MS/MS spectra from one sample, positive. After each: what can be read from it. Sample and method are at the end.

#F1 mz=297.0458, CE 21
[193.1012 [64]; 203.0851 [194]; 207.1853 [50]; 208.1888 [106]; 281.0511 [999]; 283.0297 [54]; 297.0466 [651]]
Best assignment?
Likely siloxane background ion. The spectrum may be mixed. Elutes at 4.5 min.

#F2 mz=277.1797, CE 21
[57.0699 [36] C4H9+; 59.9109 [35]; 165.0546 [31] C9H9O3+; 221.1166 [78] C13H17O3+ loss of C4H8; 235.1695 [74] C15H23O2+ loss of C2H2O; 235.1875 [31]; 236.9249 [29]; 260.9419 [33]; 277.1797 [999] C17H25O3+ precursor]
Best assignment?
Ion formula probably C17H25O3+. Elutes at 4.4 min.
Ranked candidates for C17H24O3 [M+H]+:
- 5,6-dibutoxy-2,3-dihydroinden-1-one, CCCCOc1cc2c(cc1OCCCC)C(=O)CC2 0.14
- (2,6-ditert-butyl-4-formylphenyl) acetate, CC(=O)Oc1c(C(C)(C)C)cc(C=O)cc1C(C)(C)C 0.06
- CC(C)(C)OC(=O)C=C(O)c1ccc(C(C)(C)C)cc1 0.04
- something else 0.76

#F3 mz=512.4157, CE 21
[62.9147 [127]; 89.0598 [222] C4H9O2+; 100.0524 [98]; 133.0860 [248] C6H13O3+; 177.1121 [129] C8H17O4+; 236.7763 [97]; 284.7070 [91]; 298.1116 [101]; 305.2783 [94]; 319.8683 [96]; 335.4003 [105]; 441.9289 [93]; 495.3900 [176] C26H55O8+ loss of NH3; 512.4145 [999] C26H58NO8+ precursor]
Best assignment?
Ion formula probably C26H58NO8+. A better scan would help confirm this. Elutes at 4.4 min.
Ranked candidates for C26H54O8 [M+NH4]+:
- Dodecylheptaglycol, CCCCCCCCCCCCOCCOCCOCCOCCOCCOCCOCCO 0.21
- something else 0.79

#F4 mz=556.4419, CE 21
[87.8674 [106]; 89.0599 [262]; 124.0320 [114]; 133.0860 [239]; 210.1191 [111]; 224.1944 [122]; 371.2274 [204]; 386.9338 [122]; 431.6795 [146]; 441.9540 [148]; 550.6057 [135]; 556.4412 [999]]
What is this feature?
Tentatively Octaethylene glycol monododecyl ether, CCCCCCCCCCCCOCCOCCOCCOCCOCCOCCOCCOCCO or a related isomer (C28H58O9, [M+NH4]+). Elutes at 4.4 min.

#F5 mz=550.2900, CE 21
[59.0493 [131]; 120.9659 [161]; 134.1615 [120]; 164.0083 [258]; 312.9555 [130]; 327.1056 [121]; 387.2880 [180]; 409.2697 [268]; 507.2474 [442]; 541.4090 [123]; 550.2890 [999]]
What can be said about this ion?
Ion C27H46NNaO7P+, likely [M+Na]+ of C27H46NO7P; structure open. Elutes at 4.5 min.

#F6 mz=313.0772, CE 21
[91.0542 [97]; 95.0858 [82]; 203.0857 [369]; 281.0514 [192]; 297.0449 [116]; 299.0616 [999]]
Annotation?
No confident match or formula. The spectrum may be mixed. Elutes at 4.5 min.

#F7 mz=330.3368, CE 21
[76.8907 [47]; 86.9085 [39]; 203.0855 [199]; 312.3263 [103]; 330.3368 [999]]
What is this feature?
Ion formula probably C20H44NO2+. Elutes at 4.5 min.

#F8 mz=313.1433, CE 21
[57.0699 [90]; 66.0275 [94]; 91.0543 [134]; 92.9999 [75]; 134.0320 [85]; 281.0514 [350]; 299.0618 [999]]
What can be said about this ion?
No confident match or formula. Elutes at 4.4 min.

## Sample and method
Organism: Homo sapiens; human cytomegalovirus
Mass spectrometer: Thermo Orbitrap Exploris 240
Preparation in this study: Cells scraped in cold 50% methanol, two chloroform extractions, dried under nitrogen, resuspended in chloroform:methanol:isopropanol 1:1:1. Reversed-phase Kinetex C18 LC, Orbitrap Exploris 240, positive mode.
Time: 72 hours post infection
Treatment: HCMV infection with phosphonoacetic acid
Method: positive mode, reversed phase C18
Dose: 100 ug/mL
Material: cultured primary fibroblast cells
Strain: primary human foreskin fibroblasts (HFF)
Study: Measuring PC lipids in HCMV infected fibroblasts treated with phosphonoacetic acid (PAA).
